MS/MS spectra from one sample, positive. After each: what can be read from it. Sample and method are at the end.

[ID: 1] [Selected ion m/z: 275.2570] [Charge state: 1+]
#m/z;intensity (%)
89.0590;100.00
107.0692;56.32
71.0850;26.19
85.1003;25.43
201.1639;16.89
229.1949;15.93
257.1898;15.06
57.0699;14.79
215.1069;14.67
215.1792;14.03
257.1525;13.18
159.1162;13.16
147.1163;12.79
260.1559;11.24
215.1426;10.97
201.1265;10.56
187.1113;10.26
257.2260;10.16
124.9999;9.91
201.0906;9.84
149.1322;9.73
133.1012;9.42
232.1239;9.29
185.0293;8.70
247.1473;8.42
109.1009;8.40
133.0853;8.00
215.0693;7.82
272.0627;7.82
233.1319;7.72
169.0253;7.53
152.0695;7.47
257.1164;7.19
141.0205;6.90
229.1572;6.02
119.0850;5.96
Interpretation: [M+H]+ of C16H34O3; a weak lead is 2-(2-dodecoxyethoxy)ethanol, CCCCCCCCCCCCOCCOCCO or something close to it. Elutes at 611 s.
Fragment ions: 149.1322 C11H17+ | 109.1009 C8H13+ | 107.0692 C4H11O3+ | 85.1003 C6H13+ | 71.0850 C5H11+ | 57.0699 C4H9+
Possible structures for C16H34O3 [M+H]+ (probability): 2-(2-dodecoxyethoxy)ethanol, CCCCCCCCCCCCOCCOCCO (52%) | none of these (48%)

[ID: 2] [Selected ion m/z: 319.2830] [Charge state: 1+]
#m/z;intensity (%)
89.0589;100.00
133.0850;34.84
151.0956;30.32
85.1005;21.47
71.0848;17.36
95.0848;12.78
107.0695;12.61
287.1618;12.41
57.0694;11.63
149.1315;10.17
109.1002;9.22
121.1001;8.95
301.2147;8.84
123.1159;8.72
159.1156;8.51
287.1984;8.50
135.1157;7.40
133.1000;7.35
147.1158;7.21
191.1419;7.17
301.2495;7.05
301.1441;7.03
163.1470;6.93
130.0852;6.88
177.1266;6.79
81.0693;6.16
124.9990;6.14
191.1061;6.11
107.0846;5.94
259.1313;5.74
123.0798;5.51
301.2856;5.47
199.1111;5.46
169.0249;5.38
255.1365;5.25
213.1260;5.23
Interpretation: [M+H]+ of C18H38O4; a weak lead is Triethylene Glycol Monododecyl Ether, CCCCCCCCCCCCOCCOCCOCCO or something close to it. Likely class: Organooxygen compounds. Elutes at 612 s.
Fragment ions: 163.1470 C12H19+ | 151.0956 C6H15O4+ | 149.1315 C11H17+ | 147.1158 C11H15+ | 135.1157 C10H15+ | 133.1000 C10H13+ | 123.1159 C9H15+ | 123.0798 C8H11O+ | 121.1001 C9H13+ | 109.1002 C8H13+ | 107.0846 C8H11+ | 107.0695 C4H11O3+ | 95.0848 C7H11+ | 85.1005 C6H13+ | 81.0693 C6H9+ | 71.0848 C5H11+ | 57.0694 C4H9+
Possible structures for C18H38O4 [M+H]+ (probability): Triethylene Glycol Monododecyl Ether, CCCCCCCCCCCCOCCOCCOCCO (28%) | none of these (72%)

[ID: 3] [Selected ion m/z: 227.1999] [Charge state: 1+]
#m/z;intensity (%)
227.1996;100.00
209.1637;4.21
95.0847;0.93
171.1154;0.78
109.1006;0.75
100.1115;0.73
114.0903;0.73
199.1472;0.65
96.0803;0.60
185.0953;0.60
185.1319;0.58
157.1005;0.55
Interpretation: Tentative composition C14H27O2+. This scan alone may not settle the call. Elutes at 618 s.

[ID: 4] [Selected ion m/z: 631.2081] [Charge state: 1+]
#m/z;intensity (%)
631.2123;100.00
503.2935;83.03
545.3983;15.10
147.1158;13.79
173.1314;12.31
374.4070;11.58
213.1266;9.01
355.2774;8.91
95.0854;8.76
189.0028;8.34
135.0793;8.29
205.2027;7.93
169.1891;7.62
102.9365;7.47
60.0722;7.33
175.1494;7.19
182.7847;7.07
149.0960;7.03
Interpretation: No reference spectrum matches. No confident formula. By mass alone: 173.1314 C13H17+, 147.1158 C11H15+, 135.0793 C9H11O+, 95.0854 C7H11+. Elutes at 622 s.

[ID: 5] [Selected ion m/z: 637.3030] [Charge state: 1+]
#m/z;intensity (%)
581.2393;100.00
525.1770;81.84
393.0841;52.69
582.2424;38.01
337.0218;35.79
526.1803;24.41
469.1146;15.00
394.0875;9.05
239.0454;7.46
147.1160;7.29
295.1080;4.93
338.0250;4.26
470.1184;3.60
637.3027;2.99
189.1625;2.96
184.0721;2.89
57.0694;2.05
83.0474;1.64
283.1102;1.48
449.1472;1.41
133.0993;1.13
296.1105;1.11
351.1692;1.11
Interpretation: Tentative composition C33H51O8P2+. Elutes at 629 s.
Fragment ions: 637.3027 C33H51O8P2+ precursor | 581.2393 C29H43O8P2+ | 525.1770 C25H35O8P2+ | 469.1146 C21H27O8P2+ | 393.0841 C15H23O8P2+ | 337.0218 C11H15O8P2+ | 295.1080 C15H20O4P+ | 239.0454 C11H12O4P+ | 147.1160 C11H15+
Possible structures for C33H50O8P2 [M+H]+ (probability): CC(C)(C)c1ccc(OP2(=O)OCC3(CO2)COP(=O)(Oc2ccc(C(C)(C)C)cc2C(C)(C)C)OC3)c(C(C)(C)C)c1 (47%) | none of these (53%)

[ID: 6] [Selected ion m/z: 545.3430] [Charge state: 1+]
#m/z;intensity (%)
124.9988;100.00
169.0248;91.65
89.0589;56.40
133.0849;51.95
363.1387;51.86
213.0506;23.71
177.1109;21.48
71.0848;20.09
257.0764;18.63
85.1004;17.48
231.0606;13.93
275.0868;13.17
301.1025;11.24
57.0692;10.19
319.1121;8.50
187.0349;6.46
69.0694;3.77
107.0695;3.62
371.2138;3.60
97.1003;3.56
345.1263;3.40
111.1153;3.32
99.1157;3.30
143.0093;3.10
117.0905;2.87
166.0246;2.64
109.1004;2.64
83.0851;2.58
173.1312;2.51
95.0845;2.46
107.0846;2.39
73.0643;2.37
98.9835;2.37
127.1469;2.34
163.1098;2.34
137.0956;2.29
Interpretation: [M+H]+ of C25H53O10P; a weak lead is CCCCCCCCCCCCCOCCOCCOCCOCCOCCOCCOP(=O)(O)O or something close to it. Elutes at 631 s.
Fragment ions: 363.1387 C12H28O10P+ | 319.1121 C10H24O9P+ | 301.1025 C10H22O8P+ | 275.0868 C8H20O8P+ | 257.0764 C8H18O7P+ | 231.0606 C6H16O7P+ | 213.0506 C6H14O6P+ | 187.0349 C4H12O6P+ | 177.1109 C8H17O4+ | 169.0248 C4H10O5P+ | 133.0849 C6H13O3+ | 124.9988 C2H6O4P+ | 89.0589 C4H9O2+ | 85.1004 C6H13+ | 71.0848 C5H11+ | 57.0692 C4H9+
Possible structures for C25H53O10P [M+H]+ (probability): CCCCCCCCCCCCCOCCOCCOCCOCCOCCOCCOP(=O)(O)O (18%) | CC(C)CCCCCCCCCCOCCOCCOCCOCCOCCOCCOP(=O)(O)O (8%) | none of these (74%)

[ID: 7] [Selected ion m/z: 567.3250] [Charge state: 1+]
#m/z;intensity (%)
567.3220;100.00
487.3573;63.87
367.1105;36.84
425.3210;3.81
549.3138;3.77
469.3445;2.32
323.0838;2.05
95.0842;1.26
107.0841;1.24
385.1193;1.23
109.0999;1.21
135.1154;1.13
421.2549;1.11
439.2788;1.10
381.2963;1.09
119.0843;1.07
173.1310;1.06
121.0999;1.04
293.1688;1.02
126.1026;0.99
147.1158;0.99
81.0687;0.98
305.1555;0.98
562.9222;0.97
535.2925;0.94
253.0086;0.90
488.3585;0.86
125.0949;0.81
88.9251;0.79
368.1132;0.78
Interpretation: Tentative composition C25H53NaO10P+. Elutes at 632 s.
Fragment ions: 567.3220 C25H53NaO10P+ precursor | 549.3138 C25H51NaO9P+ | 487.3573 C25H52NaO7+ | 425.3210 C23H46NaO5+ | 367.1105 C12H25NaO9P+
Possible structures for C25H53O10P [M+Na]+ (probability): CCCCCCCCCCCCCOCCOCCOCCOCCOCCOCCOP(=O)(O)O (33%) | CC(C)CCCCCCCCCCOCCOCCOCCOCCOCCOCCOP(=O)(O)O (5%) | none of these (62%)

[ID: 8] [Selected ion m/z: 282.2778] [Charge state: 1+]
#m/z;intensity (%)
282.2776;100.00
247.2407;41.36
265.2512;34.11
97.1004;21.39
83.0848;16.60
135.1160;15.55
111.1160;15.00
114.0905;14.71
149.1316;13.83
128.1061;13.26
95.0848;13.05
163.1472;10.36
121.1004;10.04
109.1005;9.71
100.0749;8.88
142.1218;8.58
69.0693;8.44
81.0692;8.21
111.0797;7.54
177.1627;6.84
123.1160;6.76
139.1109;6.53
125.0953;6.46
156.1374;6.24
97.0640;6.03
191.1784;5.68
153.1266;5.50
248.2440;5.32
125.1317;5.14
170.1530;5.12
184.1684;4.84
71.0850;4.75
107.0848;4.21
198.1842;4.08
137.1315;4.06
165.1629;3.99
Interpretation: Tentatively the lipid FA 18:1 amide (C18H35NO, [M+H]+). Elutes at 633 s.
Fragment ions: 282.2776 C18H36NO+ precursor | 265.2512 C18H33O+ | 247.2407 C18H31+ | 198.1842 C12H24NO+ | 184.1684 C11H22NO+ | 170.1530 C10H20NO+ | 165.1629 C12H21+ | 156.1374 C9H18NO+ | 153.1266 C10H17O+ | 149.1316 C11H17+ | 142.1218 C8H16NO+ | 139.1109 C9H15O+ | 137.1315 C10H17+ | 135.1160 C10H15+ | 128.1061 C7H14NO+ | 125.1317 C9H17+ | 125.0953 C8H13O+ | 123.1160 C9H15+ | 121.1004 C9H13+ | 114.0905 C6H12NO+ | 111.1160 C8H15+ | 111.0797 C7H11O+ | 109.1005 C8H13+ | 107.0848 C8H11+ | 100.0749 C5H10NO+ | 97.1004 C7H13+ | 97.0640 C6H9O+ | 95.0848 C7H11+ | 83.0848 C6H11+ | 81.0692 C6H9+ | 71.0850 C5H11+ | 69.0693 C5H9+

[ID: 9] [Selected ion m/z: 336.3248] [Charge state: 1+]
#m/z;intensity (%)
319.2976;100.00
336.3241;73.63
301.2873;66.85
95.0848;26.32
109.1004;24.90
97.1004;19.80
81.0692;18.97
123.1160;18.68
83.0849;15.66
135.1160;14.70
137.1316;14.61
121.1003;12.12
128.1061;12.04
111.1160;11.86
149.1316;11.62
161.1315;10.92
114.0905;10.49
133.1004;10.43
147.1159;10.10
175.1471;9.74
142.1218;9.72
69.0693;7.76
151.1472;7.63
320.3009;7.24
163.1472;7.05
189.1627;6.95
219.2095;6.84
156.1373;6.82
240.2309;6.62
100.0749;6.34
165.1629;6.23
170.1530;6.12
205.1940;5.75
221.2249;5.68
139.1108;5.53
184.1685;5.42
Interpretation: The ion is C22H42NO+. Elutes at 638 s.
Fragment ions: 336.3241 C22H42NO+ precursor | 319.2976 C22H39O+ | 301.2873 C22H37+ | 240.2309 C15H30NO+ | 221.2249 C16H29+ | 219.2095 C16H27+ | 205.1940 C15H25+ | 184.1685 C11H22NO+ | 175.1471 C13H19+ | 170.1530 C10H20NO+ | 165.1629 C12H21+ | 163.1472 C12H19+ | 161.1315 C12H17+ | 156.1373 C9H18NO+ | 151.1472 C11H19+ | 149.1316 C11H17+ | 147.1159 C11H15+ | 142.1218 C8H16NO+ | 139.1108 C9H15O+ | 137.1316 C10H17+ | 135.1160 C10H15+ | 133.1004 C10H13+ | 128.1061 C7H14NO+ | 123.1160 C9H15+ | 121.1003 C9H13+ | 114.0905 C6H12NO+ | 111.1160 C8H15+ | 109.1004 C8H13+ | 100.0749 C5H10NO+ | 97.1004 C7H13+ | 95.0848 C7H11+ | 83.0849 C6H11+ | 81.0692 C6H9+ | 69.0693 C5H9+

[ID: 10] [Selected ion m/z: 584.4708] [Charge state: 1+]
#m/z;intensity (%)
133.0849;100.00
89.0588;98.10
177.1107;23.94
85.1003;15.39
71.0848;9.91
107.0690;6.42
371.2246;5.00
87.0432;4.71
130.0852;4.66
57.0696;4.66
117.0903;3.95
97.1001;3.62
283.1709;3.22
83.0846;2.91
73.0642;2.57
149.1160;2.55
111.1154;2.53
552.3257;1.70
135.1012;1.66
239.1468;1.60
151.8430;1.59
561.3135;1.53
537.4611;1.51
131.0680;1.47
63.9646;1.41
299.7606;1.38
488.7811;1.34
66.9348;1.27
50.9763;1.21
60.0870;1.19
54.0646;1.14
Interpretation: [M+NH4]+ of C30H62O9; a weak lead is CCCCCCCCCCCCCCOCCOCCOCCOCCOCCOCCOCCOCCO or something close to it. Elutes at 640 s.
Fragment ions: 371.2246 C16H35O9+ | 177.1107 C8H17O4+ | 133.0849 C6H13O3+ | 107.0690 C4H11O3+ | 89.0588 C4H9O2+ | 87.0432 C4H7O2+ | 85.1003 C6H13+ | 71.0848 C5H11+ | 57.0696 C4H9+
Possible structures for C30H62O9 [M+NH4]+ (probability): CCCCCCCCCCCCCCOCCOCCOCCOCCOCCOCCOCCOCCO (63%) | none of these (37%)

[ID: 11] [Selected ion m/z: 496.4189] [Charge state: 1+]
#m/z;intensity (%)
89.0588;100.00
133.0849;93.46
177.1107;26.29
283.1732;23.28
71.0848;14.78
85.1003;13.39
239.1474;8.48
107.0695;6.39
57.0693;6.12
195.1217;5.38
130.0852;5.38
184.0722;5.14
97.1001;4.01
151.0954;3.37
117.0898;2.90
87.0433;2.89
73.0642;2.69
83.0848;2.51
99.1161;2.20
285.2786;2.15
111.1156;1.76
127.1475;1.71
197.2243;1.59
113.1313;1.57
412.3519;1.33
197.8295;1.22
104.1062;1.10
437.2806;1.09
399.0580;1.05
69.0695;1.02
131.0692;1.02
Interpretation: Likely formula C26H54O7 ([M+NH4]+, ion C26H58NO7+). Elutes at 642 s.
Fragment ions: 283.1732 C12H27O7+ | 239.1474 C10H23O6+ | 195.1217 C8H19O5+ | 107.0695 C4H11O3+ | 97.1001 C7H13+ | 85.1003 C6H13+ | 71.0848 C5H11+ | 57.0693 C4H9+
Possible structures for C26H54O7 [M+NH4]+ (probability): 3,6,9,12,15,18-Hexaoxadotriacontan-1-ol, CCCCCCCCCCCCCCOCCOCCOCCOCCOCCOCCO (30%) | CCCCCCCCCCCCC(C)OCCOCCOCCOCCOCCOCCO (in silico) (7%) | none of these (63%)

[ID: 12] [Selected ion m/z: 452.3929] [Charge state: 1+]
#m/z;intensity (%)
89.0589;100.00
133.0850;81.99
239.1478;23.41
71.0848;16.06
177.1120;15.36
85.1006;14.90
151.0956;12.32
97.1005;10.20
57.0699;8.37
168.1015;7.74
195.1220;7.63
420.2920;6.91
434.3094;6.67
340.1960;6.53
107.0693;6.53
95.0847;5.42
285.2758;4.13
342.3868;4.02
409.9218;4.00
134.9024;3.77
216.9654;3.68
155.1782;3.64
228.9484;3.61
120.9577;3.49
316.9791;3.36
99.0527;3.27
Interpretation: [M+NH4]+ of C24H50O6; a weak lead is CCCCCCCCCCCCCCOCCOCCOCCOCCOCCO or something close to it. Likely class: Organooxygen compounds. Elutes at 642 s.
Fragment ions: 239.1478 C10H23O6+ | 195.1220 C8H19O5+ | 168.1015 C9H14NO2+ | 151.0956 C6H15O4+ | 107.0693 C4H11O3+ | 97.1005 C7H13+ | 95.0847 C7H11+ | 85.1006 C6H13+ | 71.0848 C5H11+ | 57.0699 C4H9+
Possible structures for C24H50O6 [M+NH4]+ (probability): CCCCCCCCCCCCCCOCCOCCOCCOCCOCCO (50%) | none of these (50%)

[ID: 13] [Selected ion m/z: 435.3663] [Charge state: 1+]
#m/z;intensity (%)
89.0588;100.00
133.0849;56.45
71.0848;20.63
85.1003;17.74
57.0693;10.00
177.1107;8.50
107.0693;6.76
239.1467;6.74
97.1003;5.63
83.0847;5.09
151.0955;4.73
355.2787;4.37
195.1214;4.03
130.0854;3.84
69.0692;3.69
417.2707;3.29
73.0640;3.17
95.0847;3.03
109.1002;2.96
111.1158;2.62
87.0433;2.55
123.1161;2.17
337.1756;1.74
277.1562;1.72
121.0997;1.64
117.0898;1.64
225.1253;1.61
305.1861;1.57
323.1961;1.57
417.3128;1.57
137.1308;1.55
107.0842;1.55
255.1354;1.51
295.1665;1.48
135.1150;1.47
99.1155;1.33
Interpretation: [M+H]+ of C24H50O6; a weak lead is CCCCCCCCCCCCCCOCCOCCOCCOCCOCCO or something close to it. Elutes at 643 s.
Fragment ions: 239.1467 C10H23O6+ | 195.1214 C8H19O5+ | 151.0955 C6H15O4+ | 107.0693 C4H11O3+ | 97.1003 C7H13+ | 85.1003 C6H13+ | 83.0847 C6H11+ | 71.0848 C5H11+ | 57.0693 C4H9+
Possible structures for C24H50O6 [M+H]+ (probability): CCCCCCCCCCCCCCOCCOCCOCCOCCOCCO (53%) | none of these (47%)

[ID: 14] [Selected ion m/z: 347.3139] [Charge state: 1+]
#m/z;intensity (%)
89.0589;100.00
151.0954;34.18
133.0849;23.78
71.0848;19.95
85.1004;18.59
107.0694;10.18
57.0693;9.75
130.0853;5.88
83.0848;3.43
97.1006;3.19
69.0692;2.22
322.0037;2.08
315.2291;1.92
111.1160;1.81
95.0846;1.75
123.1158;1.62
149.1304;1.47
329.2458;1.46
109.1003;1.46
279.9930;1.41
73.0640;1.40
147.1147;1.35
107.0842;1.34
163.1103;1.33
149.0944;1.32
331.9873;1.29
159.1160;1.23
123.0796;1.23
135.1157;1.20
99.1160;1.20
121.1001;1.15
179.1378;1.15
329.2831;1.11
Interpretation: [M+H]+ of C20H42O4; probably 2-[2-(2-tetradecoxyethoxy)ethoxy]ethanol, CCCCCCCCCCCCCCOCCOCCOCCO or a near isomer. Elutes at 644 s.
Fragment ions: 151.0954 C6H15O4+ | 107.0694 C4H11O3+ | 85.1004 C6H13+ | 71.0848 C5H11+ | 57.0693 C4H9+
Possible structures for C20H42O4 [M+H]+ (probability): 2-[2-(2-tetradecoxyethoxy)ethoxy]ethanol, CCCCCCCCCCCCCCOCCOCCOCCO (71%) | none of these (29%)

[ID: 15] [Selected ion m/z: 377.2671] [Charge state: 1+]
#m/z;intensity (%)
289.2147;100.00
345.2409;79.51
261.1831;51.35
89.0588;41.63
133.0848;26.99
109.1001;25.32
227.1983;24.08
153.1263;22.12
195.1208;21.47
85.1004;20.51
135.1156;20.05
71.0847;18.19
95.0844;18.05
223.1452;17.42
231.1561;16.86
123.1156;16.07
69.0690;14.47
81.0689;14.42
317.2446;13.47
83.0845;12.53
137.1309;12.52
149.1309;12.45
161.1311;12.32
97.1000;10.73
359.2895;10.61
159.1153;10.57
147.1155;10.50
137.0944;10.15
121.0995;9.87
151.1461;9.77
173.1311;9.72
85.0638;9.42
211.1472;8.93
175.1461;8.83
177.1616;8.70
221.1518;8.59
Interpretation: Likely formula C23H36O4 ([M+H]+, ion C23H37O4+). Elutes at 646 s.
Fragment ions: 345.2409 C22H33O3+ | 317.2446 C21H33O2+ | 289.2147 C19H29O2+ | 261.1831 C17H25O2+ | 227.1983 C14H27O2+ | 221.1518 C14H21O2+ | 177.1616 C13H21+ | 175.1461 C13H19+ | 173.1311 C13H17+ | 161.1311 C12H17+ | 159.1153 C12H15+ | 153.1263 C10H17O+ | 149.1309 C11H17+ | 147.1155 C11H15+ | 137.1309 C10H17+ | 137.0944 C9H13O+ | 135.1156 C10H15+ | 123.1156 C9H15+ | 121.0995 C9H13+ | 109.1001 C8H13+ | 97.1000 C7H13+ | 95.0844 C7H11+ | 85.1004 C6H13+ | 85.0638 C5H9O+ | 83.0845 C6H11+ | 81.0689 C6H9+ | 71.0847 C5H11+ | 69.0690 C5H9+

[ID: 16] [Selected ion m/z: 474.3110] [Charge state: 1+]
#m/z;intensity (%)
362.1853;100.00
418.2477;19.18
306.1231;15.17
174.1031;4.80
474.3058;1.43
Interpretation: Tentative composition C28H45NO3P+. Elutes at 647 s.
Fragment ions: 474.3058 C28H45NO3P+ precursor | 418.2477 C24H37NO3P+ | 362.1853 C20H29NO3P+ | 306.1231 C16H21NO3P+
Possible structures for C28H44NO3P [M+H]+ (probability): CC(C)(C)c1ccc(OP(N)(=O)Oc2ccc(C(C)(C)C)cc2C(C)(C)C)c(C(C)(C)C)c1 (in silico) (18%) | none of these (82%)

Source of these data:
Source given for the study: environmental samples
MS platform: LTQ Orbitrap Elite
Study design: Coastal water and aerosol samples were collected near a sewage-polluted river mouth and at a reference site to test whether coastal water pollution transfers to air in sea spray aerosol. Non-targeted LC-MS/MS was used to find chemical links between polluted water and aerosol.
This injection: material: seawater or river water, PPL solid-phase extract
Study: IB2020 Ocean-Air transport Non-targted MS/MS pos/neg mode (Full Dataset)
